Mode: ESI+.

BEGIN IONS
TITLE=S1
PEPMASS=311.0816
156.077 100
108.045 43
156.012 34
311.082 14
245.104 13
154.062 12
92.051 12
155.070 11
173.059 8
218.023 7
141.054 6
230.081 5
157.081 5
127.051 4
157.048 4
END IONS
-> [M+H]+ of C12H14N4O4S, probably Sulfadimethoxine, COc1cc(NS(=O)(=O)c2ccc(N)cc2)nc(OC)n1. RT = 260 s.
Peak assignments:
311.082 = precursor
245.104 = C12H13N4O2+ (loss of H2O2S)
218.023 = C6H8N3O4S+ (*S(=O)(=O)Nc1cc(OC)nc(OC)n1)
156.077 = C6H10N3O2+ (*Nc1cc(OC)nc(OC)n1)
156.012 = C6H6NO2S+ (*S(=O)(=O)c1ccc(N)cc1)
155.070 = C8H11O3+
154.062 = C6H8N3O2+ (*Nc1cc(OC)nc(OC)n1)
141.054 = C7H9O3+
127.051 = C5H7N2O2+
108.045 = C6H6NO+
Ranked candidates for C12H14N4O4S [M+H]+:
Sulfadimethoxine, COc1cc(NS(=O)(=O)c2ccc(N)cc2)nc(OC)n1: 0.79
sulphamoprine, COc1cc(OC)nc(NS(=O)(=O)c2ccc(N)cc2)n1: 0.09
Sulfadoxine, COc1ncnc(NS(=O)(=O)c2ccc(N)cc2)c1OC: 0.05
not listed: 0.07

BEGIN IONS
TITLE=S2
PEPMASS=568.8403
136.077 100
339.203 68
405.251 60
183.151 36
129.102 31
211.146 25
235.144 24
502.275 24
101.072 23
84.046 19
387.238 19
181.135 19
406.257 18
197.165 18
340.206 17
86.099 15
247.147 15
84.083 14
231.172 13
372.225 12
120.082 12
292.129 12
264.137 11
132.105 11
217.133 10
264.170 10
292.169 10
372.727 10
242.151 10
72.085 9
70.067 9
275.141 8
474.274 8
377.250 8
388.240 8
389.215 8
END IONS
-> Fragments with one fitting formula: 136.077 C8H10NO+, 120.082 C8H10N+, 101.072 C4H9N2O+. Commonly read as 136.077 (tyrosine immonium), though other structures fit. No formula scored well. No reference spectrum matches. RT = 262 s

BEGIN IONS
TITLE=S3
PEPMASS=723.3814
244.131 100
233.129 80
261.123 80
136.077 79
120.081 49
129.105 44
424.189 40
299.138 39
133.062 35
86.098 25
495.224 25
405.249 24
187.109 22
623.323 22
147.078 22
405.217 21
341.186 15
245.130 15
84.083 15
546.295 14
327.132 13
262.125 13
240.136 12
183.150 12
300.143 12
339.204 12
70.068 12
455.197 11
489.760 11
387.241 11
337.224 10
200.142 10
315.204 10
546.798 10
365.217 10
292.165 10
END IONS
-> Fragments with one fitting formula: 136.077 C8H10NO+, 120.081 C8H10N+. Commonly read as 136.077 (tyrosine immonium), 120.081 (phenylalanine immonium), though other structures fit. No formula scored well. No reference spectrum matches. RT = 262 s

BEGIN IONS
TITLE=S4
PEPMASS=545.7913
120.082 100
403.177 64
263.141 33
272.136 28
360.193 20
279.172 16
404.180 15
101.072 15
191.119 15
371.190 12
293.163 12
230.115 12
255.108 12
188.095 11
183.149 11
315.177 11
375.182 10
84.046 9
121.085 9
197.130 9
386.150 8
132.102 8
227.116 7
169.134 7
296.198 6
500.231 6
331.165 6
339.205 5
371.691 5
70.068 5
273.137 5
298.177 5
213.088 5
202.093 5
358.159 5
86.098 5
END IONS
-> Fragments with one fitting formula: 120.082 C8H10N+, 101.072 C4H9N2O+. Commonly read as 120.082 (phenylalanine immonium), though other structures fit. No formula scored well. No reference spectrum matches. RT = 263 s

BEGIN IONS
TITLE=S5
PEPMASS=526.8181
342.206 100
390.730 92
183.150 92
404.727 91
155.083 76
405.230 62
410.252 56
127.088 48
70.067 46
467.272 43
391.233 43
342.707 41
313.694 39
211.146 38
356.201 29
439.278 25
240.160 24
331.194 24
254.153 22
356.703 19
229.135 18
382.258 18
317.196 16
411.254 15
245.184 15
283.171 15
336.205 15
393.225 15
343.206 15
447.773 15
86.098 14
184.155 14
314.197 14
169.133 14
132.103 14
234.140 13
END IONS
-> Fragments with one fitting formula: 132.103 C6H14NO2+, 127.088 C6H11N2O+. No formula scored well. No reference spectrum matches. RT = 263 s

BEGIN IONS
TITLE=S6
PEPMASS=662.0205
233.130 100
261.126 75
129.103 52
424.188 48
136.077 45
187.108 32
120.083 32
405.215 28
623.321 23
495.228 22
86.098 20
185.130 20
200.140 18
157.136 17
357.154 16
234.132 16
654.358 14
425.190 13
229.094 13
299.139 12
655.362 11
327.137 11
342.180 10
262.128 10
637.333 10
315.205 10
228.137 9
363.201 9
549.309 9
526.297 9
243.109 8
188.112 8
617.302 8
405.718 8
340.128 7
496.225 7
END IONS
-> Fragments with one fitting formula: 136.077 C8H10NO+. Commonly read as 136.077 (tyrosine immonium), though other structures fit. No formula scored well. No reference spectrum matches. RT = 265 s

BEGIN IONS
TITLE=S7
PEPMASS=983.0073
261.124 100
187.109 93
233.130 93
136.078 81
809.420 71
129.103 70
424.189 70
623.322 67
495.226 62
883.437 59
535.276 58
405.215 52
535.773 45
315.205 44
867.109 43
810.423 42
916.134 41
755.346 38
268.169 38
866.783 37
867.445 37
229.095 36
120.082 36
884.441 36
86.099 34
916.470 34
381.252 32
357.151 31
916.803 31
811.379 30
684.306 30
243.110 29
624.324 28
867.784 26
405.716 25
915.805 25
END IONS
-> Fragments with one fitting formula: 120.082 C8H10N+. Commonly read as 120.082 (phenylalanine immonium), though other structures fit. No formula scored well. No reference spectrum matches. RT = 265 s

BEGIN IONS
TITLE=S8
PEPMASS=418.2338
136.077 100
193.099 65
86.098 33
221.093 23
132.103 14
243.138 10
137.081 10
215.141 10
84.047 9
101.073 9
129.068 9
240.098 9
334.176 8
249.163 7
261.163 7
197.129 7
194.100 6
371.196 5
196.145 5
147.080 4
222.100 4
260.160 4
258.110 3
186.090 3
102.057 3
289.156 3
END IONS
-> Fragments with one fitting formula: 136.077 C8H10NO+, 132.103 C6H14NO2+. Commonly read as 136.077 (tyrosine immonium), though other structures fit. No formula scored well. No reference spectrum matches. RT = 266 s

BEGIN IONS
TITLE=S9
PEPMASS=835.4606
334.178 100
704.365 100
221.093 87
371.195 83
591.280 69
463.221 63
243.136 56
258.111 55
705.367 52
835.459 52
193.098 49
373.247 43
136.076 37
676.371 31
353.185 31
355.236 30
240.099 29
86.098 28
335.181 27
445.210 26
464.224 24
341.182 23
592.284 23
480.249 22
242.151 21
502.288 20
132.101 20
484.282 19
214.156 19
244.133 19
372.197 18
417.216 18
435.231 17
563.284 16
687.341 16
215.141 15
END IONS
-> Likely formula C39H62N8O12 ([M+H]+, ion C39H63N8O12+). Class: Carboxylic acids and derivatives. RT = 267 s.
Peak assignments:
835.459 = precursor
484.282 = C27H38N3O5+
244.133 = C15H18NO2+
242.151 = C11H20N3O3+
221.093 = C11H13N2O3+
215.141 = C10H19N2O3+
214.156 = C10H20N3O2+
193.098 = C10H13N2O2+
136.076 = C8H10NO+

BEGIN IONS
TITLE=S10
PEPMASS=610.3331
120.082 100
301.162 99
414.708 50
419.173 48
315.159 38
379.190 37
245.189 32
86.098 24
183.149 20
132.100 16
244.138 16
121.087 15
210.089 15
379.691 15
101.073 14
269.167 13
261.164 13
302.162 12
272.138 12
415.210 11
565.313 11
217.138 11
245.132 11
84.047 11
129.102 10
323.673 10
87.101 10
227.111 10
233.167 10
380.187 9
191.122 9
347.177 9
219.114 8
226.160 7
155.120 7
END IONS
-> Best ion formula, uncertain: C28H53NO11P+. This scan alone may not settle the call. RT = 268 s.
Peak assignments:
565.313 = C27H50O10P+ (loss of CH3NO)
419.173 = C18H30NO8P+•
415.210 = C17H36O9P+
379.190 = C17H32O7P+
302.162 = C14H24NO6+
245.189 = C17H25O+
226.160 = C16H20N+
210.089 = C7H17NO4P+
120.082 = C8H10N+

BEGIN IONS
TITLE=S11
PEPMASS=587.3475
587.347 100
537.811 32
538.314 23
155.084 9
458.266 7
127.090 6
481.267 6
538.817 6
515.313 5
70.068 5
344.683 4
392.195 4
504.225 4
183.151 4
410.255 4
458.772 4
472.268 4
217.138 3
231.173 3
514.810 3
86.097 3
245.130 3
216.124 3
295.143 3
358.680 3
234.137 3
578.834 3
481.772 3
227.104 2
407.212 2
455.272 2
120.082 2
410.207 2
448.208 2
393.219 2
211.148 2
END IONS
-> Fragments with one fitting formula: 120.082 C8H10N+, 86.097 C5H12N+. No formula scored well. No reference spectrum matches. RT = 272 s

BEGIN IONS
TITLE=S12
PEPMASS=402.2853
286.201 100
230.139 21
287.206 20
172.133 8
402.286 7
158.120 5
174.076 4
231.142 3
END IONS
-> [M+H]+ of C21H39NO6; best candidate, uncertain: butyl 3-[bis(3-butoxy-3-oxopropyl)amino]propanoate, CCCCOC(=O)CCN(CCC(=O)OCCCC)CCC(=O)OCCCC. RT = 373 s.
Peak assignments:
402.286 = precursor
286.201 = C15H28NO4+
230.139 = C11H20NO4+
174.076 = C7H12NO4+
172.133 = C9H18NO2+
Ranked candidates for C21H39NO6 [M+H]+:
butyl 3-[bis(3-butoxy-3-oxopropyl)amino]propanoate, CCCCOC(=O)CCN(CCC(=O)OCCCC)CCC(=O)OCCCC: 0.54
CC(C)COC(=O)CCN(CCC(=O)OCC(C)C)CCC(=O)OCC(C)C: 0.09
not listed: 0.37

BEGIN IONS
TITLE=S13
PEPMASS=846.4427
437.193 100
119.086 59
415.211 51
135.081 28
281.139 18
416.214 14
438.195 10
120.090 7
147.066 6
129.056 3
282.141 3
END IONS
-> Fragments with one fitting formula: 135.081 C9H11O+, 119.086 C9H11+. No formula scored well. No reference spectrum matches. RT = 377 s

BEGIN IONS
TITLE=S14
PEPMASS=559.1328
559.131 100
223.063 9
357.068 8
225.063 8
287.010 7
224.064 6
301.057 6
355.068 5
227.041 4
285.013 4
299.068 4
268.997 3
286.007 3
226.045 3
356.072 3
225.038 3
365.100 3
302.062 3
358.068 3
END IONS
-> Likely siloxane background ion. This scan alone may not settle the call. RT = 535 s

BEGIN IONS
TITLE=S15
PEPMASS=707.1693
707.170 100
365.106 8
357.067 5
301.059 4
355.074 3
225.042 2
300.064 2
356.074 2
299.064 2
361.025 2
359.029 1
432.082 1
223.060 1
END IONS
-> Likely siloxane background ion. This scan alone may not settle the call. RT = 599 s

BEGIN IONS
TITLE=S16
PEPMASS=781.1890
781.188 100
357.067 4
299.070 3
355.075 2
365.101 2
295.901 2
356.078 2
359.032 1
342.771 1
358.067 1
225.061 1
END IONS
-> Likely siloxane background ion. This scan alone may not settle the call. RT = 627 s

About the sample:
Source given for the study: food metagenome
Acquired on: maXis
Material: yogurt
Extract: ethanol
Method: C18 reversed-phase UHPLC, maXis Impact, positive mode
Data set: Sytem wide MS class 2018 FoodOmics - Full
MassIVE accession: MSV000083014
